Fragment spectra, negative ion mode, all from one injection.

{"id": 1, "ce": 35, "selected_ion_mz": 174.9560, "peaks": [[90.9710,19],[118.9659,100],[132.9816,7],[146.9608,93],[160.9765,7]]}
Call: Likely calcium adduct ion: CaC3H3O6-. Eluted at 11.9 min.

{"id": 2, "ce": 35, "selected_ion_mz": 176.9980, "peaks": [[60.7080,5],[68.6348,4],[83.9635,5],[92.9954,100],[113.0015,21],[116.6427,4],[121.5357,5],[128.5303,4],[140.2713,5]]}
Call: Tentative composition C4H2F5O2-. Eluted at 11.6 min.
Annotated peaks: 113.0015 = C3HF4- (loss of CHFO2) | 92.9954 = C3F3- (loss of CH2F2O2)

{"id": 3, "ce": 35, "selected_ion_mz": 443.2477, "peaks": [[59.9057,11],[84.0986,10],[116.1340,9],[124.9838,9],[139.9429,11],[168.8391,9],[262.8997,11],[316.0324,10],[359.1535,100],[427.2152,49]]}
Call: Candidate ion formulas, none certain: C23H39O6S- (40% of fragment height). The first would be C23H40O6S as [M-H]-. Under C23H39O6S-: main product ions: 427.2152 C22H35O6S-, 359.1535 C17H27O6S-. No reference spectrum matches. Eluted at 11.6 min.

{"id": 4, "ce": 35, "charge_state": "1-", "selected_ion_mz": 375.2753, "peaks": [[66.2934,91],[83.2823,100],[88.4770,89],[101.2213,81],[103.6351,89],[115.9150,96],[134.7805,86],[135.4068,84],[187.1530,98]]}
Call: Tentative composition C20H39O6-. This scan alone may not settle the call. Much of the strong signal is not assigned to this ion. Eluted at 11.8 min.

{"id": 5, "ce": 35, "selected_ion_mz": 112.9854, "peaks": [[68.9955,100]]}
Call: [M-H]- of C2HF3O2, probably Trifluoroacetic acid, O=C(O)C(F)(F)F. Class: Carboxylic acids and derivatives. This scan alone may not settle the call. The spectrum may be mixed. Eluted at 11.8 min.
Ranked candidates for C2HF3O2 [M-H]-: Trifluoroacetic acid, O=C(O)C(F)(F)F 0.77 | not listed 0.23
Annotated peaks: 68.9955 = CF3- (loss of CO2)

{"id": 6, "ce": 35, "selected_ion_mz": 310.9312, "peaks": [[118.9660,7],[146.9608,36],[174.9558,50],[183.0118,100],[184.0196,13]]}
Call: Likely inorganic or metal-containing ion. This scan alone may not settle the call. The spectrum may be mixed. Eluted at 11.9 min.

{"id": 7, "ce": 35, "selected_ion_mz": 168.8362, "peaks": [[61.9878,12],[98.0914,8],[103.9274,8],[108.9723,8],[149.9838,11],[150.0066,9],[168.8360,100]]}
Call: Likely inorganic or metal-containing ion. Eluted at 11.9 min.

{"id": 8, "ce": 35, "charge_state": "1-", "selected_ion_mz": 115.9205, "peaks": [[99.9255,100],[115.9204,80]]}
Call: Likely inorganic or metal-containing ion. This scan alone may not settle the call. Eluted at 11.7 min.

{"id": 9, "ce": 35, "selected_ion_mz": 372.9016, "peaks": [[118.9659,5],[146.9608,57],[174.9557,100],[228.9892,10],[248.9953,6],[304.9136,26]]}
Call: Likely inorganic or metal-containing ion. Eluted at 11.9 min.

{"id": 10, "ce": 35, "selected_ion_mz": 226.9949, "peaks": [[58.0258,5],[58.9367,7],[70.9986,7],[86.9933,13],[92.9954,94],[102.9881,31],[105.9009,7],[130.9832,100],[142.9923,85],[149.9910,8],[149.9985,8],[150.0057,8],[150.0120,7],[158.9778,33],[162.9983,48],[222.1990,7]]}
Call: Tentative composition C5H2F7O2-. This spectrum alone may not be enough to confirm it. The spectrum may be mixed. Eluted at 11.8 min.
Annotated peaks: 162.9983 = C4HF6- (loss of CHFO2) | 142.9923 = C4F5- (loss of CH2F2O2) | 92.9954 = C3F3- (loss of C2H2F4O2)

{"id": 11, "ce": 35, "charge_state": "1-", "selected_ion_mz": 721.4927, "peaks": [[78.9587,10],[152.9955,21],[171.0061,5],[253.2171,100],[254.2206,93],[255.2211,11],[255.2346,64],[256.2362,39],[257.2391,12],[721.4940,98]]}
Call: Ion formula C38H72O10P-; adduct and structure open. The selected precursor is its M+2 isotope peak. Eluted at 11.7 min.

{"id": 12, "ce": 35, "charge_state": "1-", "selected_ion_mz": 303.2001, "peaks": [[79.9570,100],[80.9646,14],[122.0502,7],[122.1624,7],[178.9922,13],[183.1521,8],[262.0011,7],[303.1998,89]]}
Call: Candidate ion formulas, none certain: C16H31O3S- (35% of fragment height). The first would be C16H32O3S as [M-H]-. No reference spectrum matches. Eluted at 11.7 min.

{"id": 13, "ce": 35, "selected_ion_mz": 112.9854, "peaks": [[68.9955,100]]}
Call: [M-H]- of C2HF3O2, probably Trifluoroacetic acid, O=C(O)C(F)(F)F. Class: Carboxylic acids and derivatives. This scan alone may not settle the call. Eluted at 11.6 min.
Ranked candidates for C2HF3O2 [M-H]-: Trifluoroacetic acid, O=C(O)C(F)(F)F 0.77 | not listed 0.23
Annotated peaks: 68.9955 = CF3- (loss of CO2)

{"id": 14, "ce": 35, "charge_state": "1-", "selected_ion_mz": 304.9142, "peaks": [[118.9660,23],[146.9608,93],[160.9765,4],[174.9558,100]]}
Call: Likely inorganic or metal-containing ion. Eluted at 11.9 min.

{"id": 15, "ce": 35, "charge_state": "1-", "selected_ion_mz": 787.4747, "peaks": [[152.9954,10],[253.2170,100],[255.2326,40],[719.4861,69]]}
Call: Tentative composition C39H73NaO12P-. Eluted at 11.8 min.
Annotated peaks: 719.4861 = C38H72O10P- (loss of CHNaO2) | 255.2326 = C16H31O2- | 253.2170 = C16H29O2-

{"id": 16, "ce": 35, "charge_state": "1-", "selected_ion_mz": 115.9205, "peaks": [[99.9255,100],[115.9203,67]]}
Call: Likely inorganic or metal-containing ion. This scan alone may not settle the call. Eluted at 11.6 min.

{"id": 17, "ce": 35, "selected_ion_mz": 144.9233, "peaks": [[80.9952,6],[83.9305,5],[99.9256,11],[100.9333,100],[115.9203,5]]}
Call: Likely inorganic or metal-containing ion. Eluted at 11.6 min.

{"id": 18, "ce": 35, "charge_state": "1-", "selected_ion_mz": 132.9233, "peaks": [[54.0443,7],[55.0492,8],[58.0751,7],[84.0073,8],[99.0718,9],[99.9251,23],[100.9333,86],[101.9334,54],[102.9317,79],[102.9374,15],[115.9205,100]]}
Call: Likely inorganic or metal-containing ion. Eluted at 11.7 min.

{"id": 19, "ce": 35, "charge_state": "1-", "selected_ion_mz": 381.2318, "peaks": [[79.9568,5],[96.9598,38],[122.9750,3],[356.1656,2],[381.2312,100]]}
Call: Tentative composition C18H37O6S-. This scan alone may not settle the call. Eluted at 11.7 min.
Annotated peaks: 381.2312 = C18H37O6S- (precursor) | 122.9750 = C2H3O4S- | 96.9598 = HO4S-

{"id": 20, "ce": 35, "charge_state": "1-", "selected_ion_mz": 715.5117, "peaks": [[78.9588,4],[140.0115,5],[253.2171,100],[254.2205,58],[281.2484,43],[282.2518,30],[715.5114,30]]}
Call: Lipid PE 34:2 (C39H74NO8P, [M-H]-); chains and positions are not fixed. The selected precursor is its M+1 isotope peak. Eluted at 11.8 min.

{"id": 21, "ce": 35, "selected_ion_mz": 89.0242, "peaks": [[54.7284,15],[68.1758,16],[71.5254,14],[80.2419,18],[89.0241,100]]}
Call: Tentative composition C3H5O3-. Possibly formed in the source. Eluted at 11.7 min.

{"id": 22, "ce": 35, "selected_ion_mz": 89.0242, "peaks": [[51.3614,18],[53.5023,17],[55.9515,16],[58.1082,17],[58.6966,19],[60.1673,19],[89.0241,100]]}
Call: Tentative composition C3H5O3-. Possibly formed in the source. Much of the strong signal is not assigned to this ion. Eluted at 11.6 min.

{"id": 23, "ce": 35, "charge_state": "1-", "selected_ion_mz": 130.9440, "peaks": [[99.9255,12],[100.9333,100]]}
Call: Likely inorganic or metal-containing ion. Eluted at 11.6 min.

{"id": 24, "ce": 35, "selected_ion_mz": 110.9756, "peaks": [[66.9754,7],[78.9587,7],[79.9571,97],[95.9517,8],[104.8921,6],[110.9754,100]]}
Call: Likely magnesium adduct ion: MgC3H3OS-. Eluted at 11.7 min.

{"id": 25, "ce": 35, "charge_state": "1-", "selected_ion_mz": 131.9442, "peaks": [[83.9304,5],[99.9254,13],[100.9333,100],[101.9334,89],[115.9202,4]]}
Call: Likely inorganic or metal-containing ion. Eluted at 11.7 min.

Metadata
Source: Vibrio cholerae
Acquired on: Thermo Fusion Orbitrap
Run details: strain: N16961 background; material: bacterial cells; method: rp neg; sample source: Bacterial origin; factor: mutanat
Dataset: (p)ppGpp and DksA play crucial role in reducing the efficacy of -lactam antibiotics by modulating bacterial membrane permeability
